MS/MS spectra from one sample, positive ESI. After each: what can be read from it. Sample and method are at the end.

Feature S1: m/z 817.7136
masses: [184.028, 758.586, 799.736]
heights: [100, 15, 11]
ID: Ion C47H98N2O6P+, likely [M+H]+ of C47H97N2O6P; structure open. Likely class: Sphingolipids. This scan alone may not settle the call. Confidence 0.83. Observed at 24.3 min.
Assigned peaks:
  m/z 184.028 C8H9O3P+•

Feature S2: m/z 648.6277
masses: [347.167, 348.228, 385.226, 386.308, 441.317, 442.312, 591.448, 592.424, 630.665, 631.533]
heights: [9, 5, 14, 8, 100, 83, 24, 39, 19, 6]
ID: The ion is C42H82NO3+. This scan alone may not settle the call. Observed at 24.4 min.

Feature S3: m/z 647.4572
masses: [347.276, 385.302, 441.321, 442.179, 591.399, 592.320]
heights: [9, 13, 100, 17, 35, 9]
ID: The ion is C42H64O3P+. This scan alone may not settle the call. Observed at 24.4 min.

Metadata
Sample origin: Homo sapiens
Preparation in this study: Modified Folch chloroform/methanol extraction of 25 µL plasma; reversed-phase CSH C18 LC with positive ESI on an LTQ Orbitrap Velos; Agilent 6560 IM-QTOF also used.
Extract: modified Folch chloroform/methanol
Material: plasma
Method: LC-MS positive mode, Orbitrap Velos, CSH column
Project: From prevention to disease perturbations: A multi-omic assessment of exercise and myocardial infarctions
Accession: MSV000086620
